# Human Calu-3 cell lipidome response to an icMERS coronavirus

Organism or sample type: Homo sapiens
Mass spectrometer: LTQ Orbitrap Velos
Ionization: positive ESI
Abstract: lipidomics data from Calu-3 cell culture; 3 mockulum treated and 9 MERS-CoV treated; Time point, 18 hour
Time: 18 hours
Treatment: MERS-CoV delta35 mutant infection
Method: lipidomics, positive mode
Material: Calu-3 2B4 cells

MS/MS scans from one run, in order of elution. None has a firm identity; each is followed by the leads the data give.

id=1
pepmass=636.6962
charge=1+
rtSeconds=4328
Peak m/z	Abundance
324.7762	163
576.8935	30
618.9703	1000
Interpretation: Likely inorganic or metal-containing ion. Estimated probability 0.65.

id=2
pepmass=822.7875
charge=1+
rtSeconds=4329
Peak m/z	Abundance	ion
521.6127	33
523.5796	637	C36H75O+
537.6565	68
549.5839	1000
550.7326	34
551.6173	509
563.5640	70
577.6434	565
804.9318	100
805.8424	178
Interpretation: Best ion formula, uncertain: C52H104NO5+. Estimated probability 0.78.

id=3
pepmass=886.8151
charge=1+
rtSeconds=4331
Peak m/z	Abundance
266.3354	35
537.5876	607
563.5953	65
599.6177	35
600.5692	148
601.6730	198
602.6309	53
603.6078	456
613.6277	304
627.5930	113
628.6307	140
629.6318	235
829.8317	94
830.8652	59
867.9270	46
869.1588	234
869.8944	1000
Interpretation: Best ion formula, uncertain: C57H108NO5+. This scan alone may not settle the call.

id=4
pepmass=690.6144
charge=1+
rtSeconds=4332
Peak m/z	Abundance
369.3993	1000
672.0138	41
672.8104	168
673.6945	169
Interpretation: Best ion formula, uncertain: C47H80NO2+. This scan alone may not settle the call.

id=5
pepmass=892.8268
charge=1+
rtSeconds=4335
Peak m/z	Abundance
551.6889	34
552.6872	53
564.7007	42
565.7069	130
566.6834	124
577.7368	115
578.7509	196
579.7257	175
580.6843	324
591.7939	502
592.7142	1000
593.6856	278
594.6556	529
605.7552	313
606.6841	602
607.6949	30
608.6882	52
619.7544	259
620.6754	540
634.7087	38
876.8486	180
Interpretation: Best ion formula, uncertain: C56H110NO6+.

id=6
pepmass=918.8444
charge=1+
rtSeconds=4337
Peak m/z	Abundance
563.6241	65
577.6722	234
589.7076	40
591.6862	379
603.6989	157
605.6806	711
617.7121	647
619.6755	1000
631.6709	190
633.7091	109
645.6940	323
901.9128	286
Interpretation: Best ion formula, uncertain: C58H112NO6+. This scan alone may not settle the call.

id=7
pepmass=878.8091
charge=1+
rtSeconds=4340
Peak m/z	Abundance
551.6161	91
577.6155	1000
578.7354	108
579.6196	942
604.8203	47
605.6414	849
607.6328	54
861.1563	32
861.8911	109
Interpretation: Best ion formula, uncertain: C55H108NO6+.

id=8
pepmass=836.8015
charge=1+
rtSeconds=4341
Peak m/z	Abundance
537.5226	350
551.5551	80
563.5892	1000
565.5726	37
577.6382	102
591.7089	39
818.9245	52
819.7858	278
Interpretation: Best ion formula, uncertain: C53H106NO5+.

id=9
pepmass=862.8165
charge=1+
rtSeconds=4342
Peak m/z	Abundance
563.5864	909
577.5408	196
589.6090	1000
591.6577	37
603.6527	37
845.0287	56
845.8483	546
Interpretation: Best ion formula, uncertain: C55H108NO5+. This scan alone may not settle the call.

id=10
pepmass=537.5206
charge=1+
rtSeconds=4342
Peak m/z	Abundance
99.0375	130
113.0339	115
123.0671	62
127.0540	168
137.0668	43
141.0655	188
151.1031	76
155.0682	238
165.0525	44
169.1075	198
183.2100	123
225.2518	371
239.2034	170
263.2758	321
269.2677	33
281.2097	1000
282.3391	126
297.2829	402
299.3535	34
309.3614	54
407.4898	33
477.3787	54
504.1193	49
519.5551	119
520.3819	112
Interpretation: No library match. No confident formula. Fragments with one fitting formula: 169.1075 C7H13N4O+, 141.0655 C6H9N2O2+, 127.0540 C10H7+, 113.0339 C4H5N2O2+.

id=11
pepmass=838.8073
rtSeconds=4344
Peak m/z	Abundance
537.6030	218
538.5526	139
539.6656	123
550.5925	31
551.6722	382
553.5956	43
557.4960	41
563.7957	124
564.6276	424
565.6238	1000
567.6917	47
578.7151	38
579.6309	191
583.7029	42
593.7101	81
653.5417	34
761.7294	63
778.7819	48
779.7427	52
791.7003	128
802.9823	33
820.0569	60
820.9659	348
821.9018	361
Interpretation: Best ion formula, uncertain: C53H106NO5+. What was isolated is the M+2 isotope of that ion.

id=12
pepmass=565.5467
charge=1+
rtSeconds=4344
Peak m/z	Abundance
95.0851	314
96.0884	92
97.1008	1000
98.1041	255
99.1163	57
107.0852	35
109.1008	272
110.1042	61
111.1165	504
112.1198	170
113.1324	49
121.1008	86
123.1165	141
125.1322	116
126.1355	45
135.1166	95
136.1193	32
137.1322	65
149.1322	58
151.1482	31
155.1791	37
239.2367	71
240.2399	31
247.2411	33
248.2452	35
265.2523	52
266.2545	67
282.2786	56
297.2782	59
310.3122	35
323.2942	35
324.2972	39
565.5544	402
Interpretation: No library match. No confident formula. Fragments with one fitting formula: 149.1322 C11H17+, 137.1322 C10H17+, 135.1166 C10H15+, 125.1322 C9H17+, 123.1165 C9H15+, 121.1008 C9H13+, 111.1165 C8H15+, 109.1008 C8H13+, 99.1163 C7H15+, 97.1008 C7H13+, 95.0851 C7H11+.

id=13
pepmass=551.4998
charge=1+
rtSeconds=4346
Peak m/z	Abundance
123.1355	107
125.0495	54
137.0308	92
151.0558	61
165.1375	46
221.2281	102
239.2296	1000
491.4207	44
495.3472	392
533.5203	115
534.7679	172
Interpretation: The ion is C35H67O4+. This scan alone may not settle the call.

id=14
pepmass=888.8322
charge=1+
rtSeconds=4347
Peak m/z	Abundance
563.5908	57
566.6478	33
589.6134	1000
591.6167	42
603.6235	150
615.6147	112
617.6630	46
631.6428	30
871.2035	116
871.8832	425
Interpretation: Best ion formula, uncertain: C57H110NO5+. This scan alone may not settle the call. Estimated probability 0.70.

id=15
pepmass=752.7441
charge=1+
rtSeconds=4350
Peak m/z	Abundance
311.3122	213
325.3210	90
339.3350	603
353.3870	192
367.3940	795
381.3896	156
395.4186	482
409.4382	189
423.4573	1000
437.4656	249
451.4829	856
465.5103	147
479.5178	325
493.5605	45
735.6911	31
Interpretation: Best ion formula, uncertain: C48H98NO4+.
